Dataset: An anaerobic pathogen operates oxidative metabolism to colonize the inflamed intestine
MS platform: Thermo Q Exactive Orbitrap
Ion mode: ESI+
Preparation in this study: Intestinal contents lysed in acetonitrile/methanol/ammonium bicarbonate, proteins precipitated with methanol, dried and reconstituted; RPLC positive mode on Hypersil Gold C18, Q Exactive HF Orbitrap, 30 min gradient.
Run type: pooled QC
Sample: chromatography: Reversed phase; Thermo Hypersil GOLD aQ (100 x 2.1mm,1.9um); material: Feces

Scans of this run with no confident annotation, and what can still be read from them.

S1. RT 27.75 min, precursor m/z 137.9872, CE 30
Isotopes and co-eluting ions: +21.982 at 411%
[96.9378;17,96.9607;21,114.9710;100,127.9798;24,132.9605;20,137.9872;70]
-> Reads as inorganic or metal-containing ion. Confidence 0.80.

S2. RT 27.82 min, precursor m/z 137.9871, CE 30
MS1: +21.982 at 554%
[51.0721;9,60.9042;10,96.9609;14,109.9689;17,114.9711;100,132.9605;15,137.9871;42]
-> Reads as inorganic or metal-containing ion. Confidence 0.80.

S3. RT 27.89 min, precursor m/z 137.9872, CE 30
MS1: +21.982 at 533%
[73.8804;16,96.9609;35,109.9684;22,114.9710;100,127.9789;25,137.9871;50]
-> Reads as inorganic or metal-containing ion. Confidence 0.80.

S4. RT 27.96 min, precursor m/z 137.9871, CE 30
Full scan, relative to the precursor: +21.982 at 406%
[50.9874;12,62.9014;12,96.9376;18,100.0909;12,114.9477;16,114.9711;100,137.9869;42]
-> Reads as inorganic or metal-containing ion. Confidence 0.80.

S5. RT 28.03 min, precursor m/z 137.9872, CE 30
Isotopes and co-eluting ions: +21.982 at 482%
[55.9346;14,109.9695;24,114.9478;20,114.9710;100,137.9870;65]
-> Reads as inorganic or metal-containing ion. Confidence 0.80.

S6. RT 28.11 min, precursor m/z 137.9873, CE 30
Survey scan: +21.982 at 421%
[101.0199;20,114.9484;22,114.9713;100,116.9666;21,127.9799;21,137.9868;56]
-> Reads as inorganic or metal-containing ion. Confidence 0.65.

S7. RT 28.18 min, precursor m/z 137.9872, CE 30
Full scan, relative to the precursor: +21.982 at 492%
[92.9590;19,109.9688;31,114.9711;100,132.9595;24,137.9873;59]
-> Reads as inorganic or metal-containing ion. Confidence 0.80.

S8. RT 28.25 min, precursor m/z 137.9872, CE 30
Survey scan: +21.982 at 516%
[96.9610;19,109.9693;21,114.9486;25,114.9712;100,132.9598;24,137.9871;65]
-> Reads as inorganic or metal-containing ion. Confidence 0.80.

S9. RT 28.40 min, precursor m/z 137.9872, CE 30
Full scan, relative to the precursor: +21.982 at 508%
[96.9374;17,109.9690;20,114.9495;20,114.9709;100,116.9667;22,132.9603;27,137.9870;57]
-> Reads as inorganic or metal-containing ion. Confidence 0.80.

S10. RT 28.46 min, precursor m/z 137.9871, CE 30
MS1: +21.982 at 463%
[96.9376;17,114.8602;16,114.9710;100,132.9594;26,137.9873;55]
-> Reads as inorganic or metal-containing ion. Confidence 0.65.

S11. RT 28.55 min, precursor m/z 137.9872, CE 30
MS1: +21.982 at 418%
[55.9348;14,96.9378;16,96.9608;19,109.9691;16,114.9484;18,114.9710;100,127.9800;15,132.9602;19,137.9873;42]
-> Reads as inorganic or metal-containing ion. Confidence 0.80.

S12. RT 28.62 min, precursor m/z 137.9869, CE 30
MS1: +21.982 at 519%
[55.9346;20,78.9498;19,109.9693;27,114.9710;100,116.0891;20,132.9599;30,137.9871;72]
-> Reads as inorganic or metal-containing ion. Confidence 0.80.

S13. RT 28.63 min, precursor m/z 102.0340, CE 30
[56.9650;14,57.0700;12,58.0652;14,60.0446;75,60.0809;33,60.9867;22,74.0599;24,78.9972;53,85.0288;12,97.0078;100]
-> Formula: undetermined. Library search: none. The spectrum may be mixed.

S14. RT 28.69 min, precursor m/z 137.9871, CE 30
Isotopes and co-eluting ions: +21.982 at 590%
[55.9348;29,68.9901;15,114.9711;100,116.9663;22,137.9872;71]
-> Reads as inorganic or metal-containing ion. Confidence 0.80.

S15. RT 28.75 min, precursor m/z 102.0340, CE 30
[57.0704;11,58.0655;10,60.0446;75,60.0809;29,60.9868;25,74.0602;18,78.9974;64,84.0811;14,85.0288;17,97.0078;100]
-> Formula: undetermined. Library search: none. The spectrum may be mixed.

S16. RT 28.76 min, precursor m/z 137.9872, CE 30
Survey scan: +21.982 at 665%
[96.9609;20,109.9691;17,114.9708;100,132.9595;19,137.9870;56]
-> Reads as inorganic or metal-containing ion. Confidence 0.80.

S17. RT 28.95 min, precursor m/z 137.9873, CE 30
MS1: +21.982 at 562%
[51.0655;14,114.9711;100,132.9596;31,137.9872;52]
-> Reads as inorganic or metal-containing ion. This scan alone may not settle the call. Confidence 0.78.

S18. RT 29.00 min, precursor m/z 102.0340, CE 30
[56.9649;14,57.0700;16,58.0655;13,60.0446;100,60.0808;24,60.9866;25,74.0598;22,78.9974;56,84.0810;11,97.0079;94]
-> Formula: undetermined. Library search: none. The spectrum may be mixed.

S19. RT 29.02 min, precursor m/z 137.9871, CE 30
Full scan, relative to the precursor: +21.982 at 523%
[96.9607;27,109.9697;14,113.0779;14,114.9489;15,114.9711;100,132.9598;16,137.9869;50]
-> Reads as inorganic or metal-containing ion. Confidence 0.80.

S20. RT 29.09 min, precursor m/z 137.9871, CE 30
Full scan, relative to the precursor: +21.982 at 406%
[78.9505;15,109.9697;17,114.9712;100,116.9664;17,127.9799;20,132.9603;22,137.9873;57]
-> Reads as inorganic or metal-containing ion. Confidence 0.80.

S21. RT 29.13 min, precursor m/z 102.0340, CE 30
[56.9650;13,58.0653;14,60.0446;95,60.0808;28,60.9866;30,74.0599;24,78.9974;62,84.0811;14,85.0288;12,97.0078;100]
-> Formula: undetermined. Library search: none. The spectrum may be mixed.

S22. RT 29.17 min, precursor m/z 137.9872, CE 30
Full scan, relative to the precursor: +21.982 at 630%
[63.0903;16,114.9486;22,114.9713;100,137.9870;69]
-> Reads as inorganic or metal-containing ion. This scan alone may not settle the call. Confidence 0.78.

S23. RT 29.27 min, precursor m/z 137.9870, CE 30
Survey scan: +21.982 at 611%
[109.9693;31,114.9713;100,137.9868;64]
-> Reads as inorganic or metal-containing ion. This scan alone may not settle the call. Confidence 0.78.

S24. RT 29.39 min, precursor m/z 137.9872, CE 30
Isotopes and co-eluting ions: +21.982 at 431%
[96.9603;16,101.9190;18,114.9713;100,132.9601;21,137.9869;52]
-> Reads as inorganic or metal-containing ion. Confidence 0.80.

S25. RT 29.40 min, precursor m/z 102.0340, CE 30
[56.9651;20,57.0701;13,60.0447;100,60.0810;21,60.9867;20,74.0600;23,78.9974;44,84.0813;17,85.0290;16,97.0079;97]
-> Formula: undetermined. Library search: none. The spectrum may be mixed.

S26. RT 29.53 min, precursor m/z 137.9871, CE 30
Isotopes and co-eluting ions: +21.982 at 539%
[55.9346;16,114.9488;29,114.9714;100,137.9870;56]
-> Reads as inorganic or metal-containing ion. Confidence 0.80.

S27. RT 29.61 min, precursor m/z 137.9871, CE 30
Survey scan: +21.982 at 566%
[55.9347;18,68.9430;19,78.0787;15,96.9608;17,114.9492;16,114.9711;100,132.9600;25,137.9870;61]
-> Reads as inorganic or metal-containing ion. Confidence 0.80.

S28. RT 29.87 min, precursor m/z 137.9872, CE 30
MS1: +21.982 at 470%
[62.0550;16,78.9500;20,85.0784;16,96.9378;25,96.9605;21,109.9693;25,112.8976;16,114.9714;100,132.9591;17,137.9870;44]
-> Reads as inorganic or metal-containing ion. Confidence 0.80.
